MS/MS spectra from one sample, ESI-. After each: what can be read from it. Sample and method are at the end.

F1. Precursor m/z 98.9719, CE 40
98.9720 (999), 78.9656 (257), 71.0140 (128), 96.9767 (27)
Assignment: Likely inorganic or metal-containing ion. This scan alone may not settle the call. Estimated probability 0.78. Eluted at 103 s.

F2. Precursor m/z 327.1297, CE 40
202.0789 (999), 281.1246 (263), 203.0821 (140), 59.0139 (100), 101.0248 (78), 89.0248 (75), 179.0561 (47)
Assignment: Best ion formula, uncertain: C12H23O10-. Some main peaks are unassigned, so the spectrum may be mixed. Eluted at 102 s.

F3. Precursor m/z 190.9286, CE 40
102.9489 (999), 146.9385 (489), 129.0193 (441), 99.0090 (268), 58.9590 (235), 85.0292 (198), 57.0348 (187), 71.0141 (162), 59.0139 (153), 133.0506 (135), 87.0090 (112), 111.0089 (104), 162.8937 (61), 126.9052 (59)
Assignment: Likely inorganic or metal-containing ion. Estimated probability 0.80. The spectrum may be mixed. Eluted at 95 s.

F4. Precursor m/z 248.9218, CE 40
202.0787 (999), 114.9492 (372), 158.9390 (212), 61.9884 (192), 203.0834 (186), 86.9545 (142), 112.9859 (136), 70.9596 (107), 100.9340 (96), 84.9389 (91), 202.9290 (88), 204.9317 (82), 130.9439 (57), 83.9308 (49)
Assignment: Likely inorganic or metal-containing ion. Estimated probability 0.80. Eluted at 91 s.

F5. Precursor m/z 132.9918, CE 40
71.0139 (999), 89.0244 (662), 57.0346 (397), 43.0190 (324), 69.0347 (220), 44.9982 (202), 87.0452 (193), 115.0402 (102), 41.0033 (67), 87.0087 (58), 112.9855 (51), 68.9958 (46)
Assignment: Fragments with one fitting formula: 71.0139 C3H3O2-, 41.0033 C2HO-. The spectrum may be mixed. Eluted at 101 s.

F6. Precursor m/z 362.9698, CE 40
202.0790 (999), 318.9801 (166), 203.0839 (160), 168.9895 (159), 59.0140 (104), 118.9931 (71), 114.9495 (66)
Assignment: Mass differences fit CO2 to 318.9801. Fragments with one fitting formula: 59.0140 C2H3O2-. Eluted at 96 s.

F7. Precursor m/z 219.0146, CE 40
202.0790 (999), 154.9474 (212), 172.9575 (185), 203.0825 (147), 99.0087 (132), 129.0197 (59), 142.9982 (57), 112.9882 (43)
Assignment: Best ion formula, uncertain: C7H7O8-. Some main peaks are unassigned, so the spectrum may be mixed. Eluted at 92 s.

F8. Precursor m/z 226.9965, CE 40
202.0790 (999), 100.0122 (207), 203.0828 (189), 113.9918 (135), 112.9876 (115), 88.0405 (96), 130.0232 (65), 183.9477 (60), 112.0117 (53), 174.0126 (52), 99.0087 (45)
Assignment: Best ion formula, uncertain: C6H8ClO7-. Another ion of the same compound would help confirm this. Some main peaks are unassigned, so the spectrum may be mixed. Eluted at 90 s.

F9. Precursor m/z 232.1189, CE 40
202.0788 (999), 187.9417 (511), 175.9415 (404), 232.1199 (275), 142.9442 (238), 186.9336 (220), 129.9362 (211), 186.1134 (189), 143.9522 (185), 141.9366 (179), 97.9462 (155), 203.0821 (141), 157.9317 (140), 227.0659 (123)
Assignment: Best ion formula, uncertain: C10H18NO5-. The call may need more than this one scan. Some main peaks are unassigned, so the spectrum may be mixed. The spectrum may be mixed. Eluted at 104 s.

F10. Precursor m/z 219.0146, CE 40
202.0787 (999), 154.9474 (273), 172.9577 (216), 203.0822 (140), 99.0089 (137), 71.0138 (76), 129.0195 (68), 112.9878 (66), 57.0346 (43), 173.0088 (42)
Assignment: Best ion formula, uncertain: C7H7O8-. Some main peaks are unassigned, so the spectrum may be mixed. Eluted at 102 s.

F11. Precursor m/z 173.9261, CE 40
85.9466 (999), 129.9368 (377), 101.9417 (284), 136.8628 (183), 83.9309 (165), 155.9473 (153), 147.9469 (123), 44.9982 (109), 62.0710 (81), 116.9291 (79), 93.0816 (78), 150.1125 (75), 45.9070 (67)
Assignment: Likely inorganic or metal-containing ion. Estimated probability 0.80. Eluted at 94 s.

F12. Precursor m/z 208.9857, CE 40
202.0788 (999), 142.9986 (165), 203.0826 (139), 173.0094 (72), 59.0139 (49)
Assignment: Best ion formula, uncertain: C6H6ClO6-. Some main peaks are unassigned, so the spectrum may be mixed. Eluted at 104 s.

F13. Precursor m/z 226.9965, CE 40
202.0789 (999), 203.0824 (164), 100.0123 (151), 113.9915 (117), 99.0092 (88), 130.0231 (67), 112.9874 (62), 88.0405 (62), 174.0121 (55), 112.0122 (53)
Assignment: Best ion formula, uncertain: C6H8ClO7-. Another ion of the same compound would help confirm this. Some main peaks are unassigned, so the spectrum may be mixed. Eluted at 94 s.

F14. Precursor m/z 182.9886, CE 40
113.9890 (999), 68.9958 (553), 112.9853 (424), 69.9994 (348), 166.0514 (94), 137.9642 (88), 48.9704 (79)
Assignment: Best ion formula, uncertain: C3HF6O2-. Some main peaks are unassigned, so the spectrum may be mixed. Eluted at 103 s.

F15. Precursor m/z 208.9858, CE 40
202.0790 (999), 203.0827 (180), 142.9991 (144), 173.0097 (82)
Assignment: Best ion formula, uncertain: C6H6ClO6-. Some main peaks are unassigned, so the spectrum may be mixed. The spectrum may be mixed. Eluted at 90 s.

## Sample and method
Acquired on: Thermo Orbitrap Exploris 240
Study design: Gastrolobium bilobum plants were studied to find the biosynthetic pathway leading to fluoroacetate. Plants were grown with or without sodium fluoride or fed 13C-labelled precursors, and different tissues were extracted and analysed by untargeted HILIC LC-MS.
Run type: pooled QC
This injection: material: Plant; chromatography: HILIC; Acquity BEH (50 mm length × 2.1 mm i.d. 1.7 µm particle size); treatment factor: No Treatment; tissue factor: Pooled Sample
Study: Untargeted analysis of Gastrolobium bilobum
